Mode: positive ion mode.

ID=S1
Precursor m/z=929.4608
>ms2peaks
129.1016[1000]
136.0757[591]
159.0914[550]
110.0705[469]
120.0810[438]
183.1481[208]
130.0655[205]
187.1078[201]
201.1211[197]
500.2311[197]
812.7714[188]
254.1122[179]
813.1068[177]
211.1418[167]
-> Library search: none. No confident formula. Low-mass fragments fit 130.0655 C9H8N+. RT 6.6 min.

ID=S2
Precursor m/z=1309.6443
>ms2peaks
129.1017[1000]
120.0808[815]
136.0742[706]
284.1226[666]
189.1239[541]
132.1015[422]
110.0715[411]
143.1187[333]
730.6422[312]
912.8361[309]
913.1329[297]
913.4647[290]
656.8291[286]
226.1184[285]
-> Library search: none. No confident formula. RT 6.6 min.

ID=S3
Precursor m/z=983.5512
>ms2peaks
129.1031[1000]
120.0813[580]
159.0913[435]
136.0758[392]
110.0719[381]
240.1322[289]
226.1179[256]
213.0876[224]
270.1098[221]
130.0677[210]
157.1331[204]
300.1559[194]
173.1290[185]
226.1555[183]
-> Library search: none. No confident formula. RT 6.5 min.

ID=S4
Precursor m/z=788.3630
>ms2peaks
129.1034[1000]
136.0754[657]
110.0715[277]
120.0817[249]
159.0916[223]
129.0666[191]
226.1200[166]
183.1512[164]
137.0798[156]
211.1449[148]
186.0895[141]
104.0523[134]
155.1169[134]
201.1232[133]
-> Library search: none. No confident formula. RT 6.5 min.

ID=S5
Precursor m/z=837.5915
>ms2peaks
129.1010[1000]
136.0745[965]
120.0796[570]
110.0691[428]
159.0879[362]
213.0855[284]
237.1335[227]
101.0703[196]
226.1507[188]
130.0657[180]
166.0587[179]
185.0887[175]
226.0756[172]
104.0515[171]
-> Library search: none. No confident formula. Low-mass fragments fit 130.0657 C9H8N+, 101.0703 C4H9N2O+. RT 6.5 min.

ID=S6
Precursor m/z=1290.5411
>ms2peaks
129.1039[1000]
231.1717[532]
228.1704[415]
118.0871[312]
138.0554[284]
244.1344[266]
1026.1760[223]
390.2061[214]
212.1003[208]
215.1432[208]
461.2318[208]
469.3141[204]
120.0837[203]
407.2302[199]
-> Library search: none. No confident formula. Low-mass fragments fit 118.0871 C5H12NO2+. RT 6.4 min.

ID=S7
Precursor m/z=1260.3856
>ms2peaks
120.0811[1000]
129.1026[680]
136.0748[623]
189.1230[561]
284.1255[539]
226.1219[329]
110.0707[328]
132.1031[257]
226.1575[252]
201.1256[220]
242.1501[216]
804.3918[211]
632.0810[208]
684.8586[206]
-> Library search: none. No confident formula. Low-mass fragments fit 132.1031 C6H14NO2+. RT 6.6 min.

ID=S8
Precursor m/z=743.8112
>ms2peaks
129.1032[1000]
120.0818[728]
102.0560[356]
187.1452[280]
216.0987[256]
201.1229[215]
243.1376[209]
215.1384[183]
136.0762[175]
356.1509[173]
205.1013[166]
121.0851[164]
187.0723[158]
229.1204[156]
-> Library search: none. No confident formula. Low-mass fragments fit 102.0560 C4H8NO2+. RT 6.6 min.

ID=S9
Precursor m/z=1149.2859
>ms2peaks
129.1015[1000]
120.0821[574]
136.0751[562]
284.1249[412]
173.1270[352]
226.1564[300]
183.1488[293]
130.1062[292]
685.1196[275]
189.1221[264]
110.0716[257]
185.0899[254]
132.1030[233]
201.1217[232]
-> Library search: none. No confident formula. Low-mass fragments fit 132.1030 C6H14NO2+. RT 6.7 min.

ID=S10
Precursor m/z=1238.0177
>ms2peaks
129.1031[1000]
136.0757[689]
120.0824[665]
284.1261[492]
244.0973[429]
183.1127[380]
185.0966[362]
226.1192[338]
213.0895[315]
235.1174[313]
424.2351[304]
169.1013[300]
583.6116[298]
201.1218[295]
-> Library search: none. No confident formula. Low-mass fragments fit 169.1013 C13H13+. RT 7.0 min.

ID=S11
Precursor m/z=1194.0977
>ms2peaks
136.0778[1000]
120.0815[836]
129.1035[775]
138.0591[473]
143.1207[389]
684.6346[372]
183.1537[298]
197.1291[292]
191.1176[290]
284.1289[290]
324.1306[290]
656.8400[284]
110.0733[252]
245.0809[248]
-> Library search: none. No confident formula. RT 6.8 min.

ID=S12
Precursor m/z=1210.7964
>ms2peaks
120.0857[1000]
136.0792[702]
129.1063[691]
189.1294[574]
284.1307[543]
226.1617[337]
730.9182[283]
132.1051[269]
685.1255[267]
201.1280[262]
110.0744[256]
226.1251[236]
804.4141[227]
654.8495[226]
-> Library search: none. No confident formula. RT 6.7 min.

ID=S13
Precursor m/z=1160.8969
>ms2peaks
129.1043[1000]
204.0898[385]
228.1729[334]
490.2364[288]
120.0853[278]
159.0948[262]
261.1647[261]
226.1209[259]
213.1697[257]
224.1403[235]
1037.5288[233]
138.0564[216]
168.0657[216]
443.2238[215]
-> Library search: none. No confident formula. Low-mass fragments fit 138.0564 C7H8NO2+. RT 6.4 min.

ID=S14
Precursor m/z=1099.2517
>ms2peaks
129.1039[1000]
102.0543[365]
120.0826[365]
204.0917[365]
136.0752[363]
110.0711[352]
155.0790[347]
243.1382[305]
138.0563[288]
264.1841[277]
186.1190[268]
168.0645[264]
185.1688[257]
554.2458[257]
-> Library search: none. No confident formula. Low-mass fragments fit 138.0563 C7H8NO2+, 102.0543 C4H8NO2+. RT 6.4 min.

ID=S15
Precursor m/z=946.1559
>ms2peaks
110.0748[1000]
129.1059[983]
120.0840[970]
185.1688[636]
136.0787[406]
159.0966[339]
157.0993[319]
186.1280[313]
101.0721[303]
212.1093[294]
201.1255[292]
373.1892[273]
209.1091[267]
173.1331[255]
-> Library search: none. No confident formula. Low-mass fragments fit 173.1331 C13H17+, 101.0721 C4H9N2O+. RT 6.8 min.

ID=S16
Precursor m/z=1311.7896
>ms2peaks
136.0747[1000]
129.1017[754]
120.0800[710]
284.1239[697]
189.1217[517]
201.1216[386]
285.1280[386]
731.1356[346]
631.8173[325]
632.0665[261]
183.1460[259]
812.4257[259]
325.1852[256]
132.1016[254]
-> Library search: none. No confident formula. RT 6.7 min.

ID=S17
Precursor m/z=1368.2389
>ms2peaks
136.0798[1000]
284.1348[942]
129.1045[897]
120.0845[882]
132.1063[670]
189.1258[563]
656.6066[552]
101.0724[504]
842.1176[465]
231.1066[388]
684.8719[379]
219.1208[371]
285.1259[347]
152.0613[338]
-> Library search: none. No confident formula. Low-mass fragments fit 101.0724 C4H9N2O+. RT 6.8 min.

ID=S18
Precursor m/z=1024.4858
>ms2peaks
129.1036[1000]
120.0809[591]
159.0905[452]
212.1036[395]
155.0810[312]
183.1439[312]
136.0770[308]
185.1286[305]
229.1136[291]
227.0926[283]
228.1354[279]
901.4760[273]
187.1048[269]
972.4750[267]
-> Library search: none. No confident formula. Low-mass fragments fit 136.0770 C8H10NO+. RT 6.4 min.

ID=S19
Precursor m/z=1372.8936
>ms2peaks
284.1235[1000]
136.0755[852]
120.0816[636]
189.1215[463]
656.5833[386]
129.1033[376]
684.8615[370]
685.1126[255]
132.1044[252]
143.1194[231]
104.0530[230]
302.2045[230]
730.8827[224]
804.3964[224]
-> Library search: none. No confident formula. Low-mass fragments fit 143.1194 C7H15N2O+. RT 6.6 min.

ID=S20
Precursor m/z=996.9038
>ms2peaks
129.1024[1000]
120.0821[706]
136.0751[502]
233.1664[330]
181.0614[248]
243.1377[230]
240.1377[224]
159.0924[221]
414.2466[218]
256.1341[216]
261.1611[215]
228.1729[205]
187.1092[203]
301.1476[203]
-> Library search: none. No confident formula. RT 6.3 min.

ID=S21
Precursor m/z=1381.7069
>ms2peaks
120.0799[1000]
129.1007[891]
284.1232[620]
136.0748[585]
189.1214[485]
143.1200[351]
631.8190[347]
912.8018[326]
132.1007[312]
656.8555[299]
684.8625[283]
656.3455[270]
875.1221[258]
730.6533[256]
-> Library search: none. No confident formula. RT 6.6 min.

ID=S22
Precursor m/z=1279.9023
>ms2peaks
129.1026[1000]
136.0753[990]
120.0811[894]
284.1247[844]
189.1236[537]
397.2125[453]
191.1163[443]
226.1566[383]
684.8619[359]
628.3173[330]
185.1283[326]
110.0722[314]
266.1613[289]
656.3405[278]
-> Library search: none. No confident formula. RT 6.6 min.

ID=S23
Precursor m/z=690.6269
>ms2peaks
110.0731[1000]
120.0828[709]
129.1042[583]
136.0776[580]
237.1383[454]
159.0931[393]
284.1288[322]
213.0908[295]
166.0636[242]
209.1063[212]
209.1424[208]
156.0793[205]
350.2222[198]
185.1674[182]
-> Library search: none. No confident formula. RT 6.8 min.

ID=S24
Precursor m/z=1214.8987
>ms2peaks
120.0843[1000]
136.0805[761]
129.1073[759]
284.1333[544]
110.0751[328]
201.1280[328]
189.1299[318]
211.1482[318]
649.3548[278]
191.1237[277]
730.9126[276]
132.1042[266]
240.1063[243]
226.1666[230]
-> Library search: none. No confident formula. RT 6.7 min.

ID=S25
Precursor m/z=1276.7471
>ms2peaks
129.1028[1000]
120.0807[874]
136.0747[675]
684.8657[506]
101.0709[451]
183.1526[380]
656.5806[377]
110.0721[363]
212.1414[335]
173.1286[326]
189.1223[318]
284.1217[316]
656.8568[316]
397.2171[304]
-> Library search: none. No confident formula. Low-mass fragments fit 101.0709 C4H9N2O+. RT 7.0 min.

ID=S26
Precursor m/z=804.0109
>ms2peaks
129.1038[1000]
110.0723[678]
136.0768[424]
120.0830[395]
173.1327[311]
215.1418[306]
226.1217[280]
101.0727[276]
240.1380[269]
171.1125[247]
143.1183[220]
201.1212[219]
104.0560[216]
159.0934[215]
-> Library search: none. No confident formula. Low-mass fragments fit 173.1327 C13H17+, 136.0768 C8H10NO+. RT 6.4 min.

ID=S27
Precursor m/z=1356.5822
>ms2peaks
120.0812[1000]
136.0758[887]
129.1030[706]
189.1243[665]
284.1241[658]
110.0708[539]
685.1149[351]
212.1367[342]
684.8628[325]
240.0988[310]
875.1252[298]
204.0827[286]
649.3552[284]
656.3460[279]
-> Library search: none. No confident formula. RT 6.6 min.

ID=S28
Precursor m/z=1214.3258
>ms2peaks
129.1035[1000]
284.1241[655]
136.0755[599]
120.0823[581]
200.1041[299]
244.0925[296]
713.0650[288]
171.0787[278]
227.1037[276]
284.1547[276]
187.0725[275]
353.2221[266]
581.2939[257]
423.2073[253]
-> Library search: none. No confident formula. RT 7.0 min.

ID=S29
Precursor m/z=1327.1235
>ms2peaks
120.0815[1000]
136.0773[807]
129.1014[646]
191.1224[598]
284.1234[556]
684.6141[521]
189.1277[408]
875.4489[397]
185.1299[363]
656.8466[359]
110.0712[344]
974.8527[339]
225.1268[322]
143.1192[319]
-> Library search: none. No confident formula. Low-mass fragments fit 143.1192 C7H15N2O+. RT 6.5 min.

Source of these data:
Sample origin: Homo sapiens
MS platform: maXis
Material: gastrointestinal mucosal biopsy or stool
Method: aqueous extract, maXis
Title: Human dataset
Accession: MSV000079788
